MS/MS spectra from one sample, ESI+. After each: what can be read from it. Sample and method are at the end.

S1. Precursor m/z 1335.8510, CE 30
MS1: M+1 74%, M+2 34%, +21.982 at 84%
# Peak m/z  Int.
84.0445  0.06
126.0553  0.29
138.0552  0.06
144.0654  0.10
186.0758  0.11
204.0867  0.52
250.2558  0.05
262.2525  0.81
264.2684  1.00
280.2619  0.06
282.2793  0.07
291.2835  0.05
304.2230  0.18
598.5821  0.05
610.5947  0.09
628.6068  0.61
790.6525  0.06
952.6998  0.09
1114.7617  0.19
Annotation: Likely formula C68H122N2O23 ([M+H]+, ion C68H123N2O23+). Likely class: Sphingolipids. Confidence 0.73. Eluted at 5.6 min.
Fragment ions: 84.0445 C4H6NO+; 126.0553 C6H8NO2+; 138.0552 C7H8NO2+; 144.0654 C6H10NO3+; 186.0758 C8H12NO4+; 204.0867 C8H14NO5+; 262.2525 C18H32N+; 264.2684 C18H34N+; 282.2793 C18H36NO+; 1114.7617 C60H108NO17+

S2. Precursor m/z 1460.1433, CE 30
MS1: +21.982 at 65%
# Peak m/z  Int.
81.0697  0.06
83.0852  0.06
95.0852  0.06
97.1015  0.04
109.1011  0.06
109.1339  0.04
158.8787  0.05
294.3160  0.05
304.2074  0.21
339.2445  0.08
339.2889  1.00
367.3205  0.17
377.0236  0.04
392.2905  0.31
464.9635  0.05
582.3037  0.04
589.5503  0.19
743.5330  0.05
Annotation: Low-mass fragments fit 109.1011 C8H13+, 95.0852 C7H11+, 83.0852 C6H11+, 81.0697 C6H9+. Eluted at 6.5 min.

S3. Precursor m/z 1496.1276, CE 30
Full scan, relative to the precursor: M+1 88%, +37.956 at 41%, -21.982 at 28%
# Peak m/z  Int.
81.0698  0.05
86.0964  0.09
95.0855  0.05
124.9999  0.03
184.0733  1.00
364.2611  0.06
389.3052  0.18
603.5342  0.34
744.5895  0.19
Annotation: Low-mass fragments fit 95.0855 C7H11+, 86.0964 C5H12N+. Eluted at 5.7 min.

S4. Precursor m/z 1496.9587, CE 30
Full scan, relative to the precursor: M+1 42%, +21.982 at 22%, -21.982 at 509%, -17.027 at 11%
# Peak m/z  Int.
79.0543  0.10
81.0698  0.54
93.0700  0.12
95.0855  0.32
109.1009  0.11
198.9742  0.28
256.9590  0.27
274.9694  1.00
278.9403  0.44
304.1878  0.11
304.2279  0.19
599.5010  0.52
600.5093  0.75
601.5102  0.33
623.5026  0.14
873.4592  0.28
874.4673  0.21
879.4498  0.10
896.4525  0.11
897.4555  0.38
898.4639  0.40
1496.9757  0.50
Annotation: Low-mass fragments fit 109.1009 C8H13+, 95.0855 C7H11+, 93.0700 C7H9+, 81.0698 C6H9+, 79.0543 C6H7+. Eluted at 8.9 min.

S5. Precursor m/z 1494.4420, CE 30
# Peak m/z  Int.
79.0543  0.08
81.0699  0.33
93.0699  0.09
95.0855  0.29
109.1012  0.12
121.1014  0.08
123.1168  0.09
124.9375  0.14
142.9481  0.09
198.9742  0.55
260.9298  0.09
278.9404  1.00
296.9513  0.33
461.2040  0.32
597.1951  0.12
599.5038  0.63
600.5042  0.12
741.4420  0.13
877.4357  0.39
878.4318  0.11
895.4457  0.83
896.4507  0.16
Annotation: Reads as multiply charged ion. Another ion of the same compound would help confirm this. Confidence 0.90. The spectrum may be mixed. Eluted at 8.9 min.

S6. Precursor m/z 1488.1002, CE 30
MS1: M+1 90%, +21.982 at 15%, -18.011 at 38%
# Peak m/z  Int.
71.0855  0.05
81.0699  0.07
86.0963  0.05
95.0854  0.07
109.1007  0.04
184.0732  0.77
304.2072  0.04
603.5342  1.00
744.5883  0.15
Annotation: Low-mass fragments fit 95.0854 C7H11+, 86.0963 C5H12N+, 81.0699 C6H9+. Eluted at 5.7 min.

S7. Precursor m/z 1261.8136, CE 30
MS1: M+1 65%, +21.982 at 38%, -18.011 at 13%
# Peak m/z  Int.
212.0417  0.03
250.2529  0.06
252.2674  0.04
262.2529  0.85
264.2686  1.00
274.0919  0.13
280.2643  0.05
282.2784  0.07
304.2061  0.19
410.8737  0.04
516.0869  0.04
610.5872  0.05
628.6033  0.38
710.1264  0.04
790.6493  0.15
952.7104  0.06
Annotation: [M+H]+ of C65H116N2O21; a weak lead is CCCCCCCCCC=CC(O)C(COC1OC(CO)C(OC2OC(CO)C(O)C(OC3(C(=O)O)CC(O)C(NC(C)=O)C(C(O)C(O)CO)O3)C2O)C(O)C1O)NC(=O)CCCCCCCCCCCC=CCC=CCCCCCCCCCCC or something close to it. Likely class: Sphingolipids. Confidence 0.52. Eluted at 5.2 min.
Fragment ions: 250.2529 C17H32N+; 252.2674 C17H34N+; 262.2529 C18H32N+; 264.2686 C18H34N+; 274.0919 C11H16NO7+; 280.2643 C18H34NO+; 282.2784 C18H36NO+; 304.2061 C22H26N+; 952.7104 C54H98NO12+

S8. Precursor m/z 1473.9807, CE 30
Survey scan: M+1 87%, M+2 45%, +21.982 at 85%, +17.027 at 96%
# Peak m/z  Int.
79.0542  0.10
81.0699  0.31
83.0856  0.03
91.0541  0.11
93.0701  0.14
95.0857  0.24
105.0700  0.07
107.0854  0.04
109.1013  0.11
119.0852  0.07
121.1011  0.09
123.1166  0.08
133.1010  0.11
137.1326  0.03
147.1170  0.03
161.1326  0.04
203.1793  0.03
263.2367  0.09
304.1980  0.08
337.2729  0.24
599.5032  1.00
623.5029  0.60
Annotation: The ion is C83H143O17P2+. Some main peaks are unassigned, so the spectrum may be mixed. Eluted at 8.8 min.

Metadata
Sample origin: Homo sapiens
Acquired on: Thermo Q Exactive HF hybrid Orbitrap
Material: iPSC-derived cardiomyocytes
Time: 12 days
Treatment: fatty acid supplementation
Method: reversed phase C18, positive mode
Genotype: wild type
Mass range: highmz
Study: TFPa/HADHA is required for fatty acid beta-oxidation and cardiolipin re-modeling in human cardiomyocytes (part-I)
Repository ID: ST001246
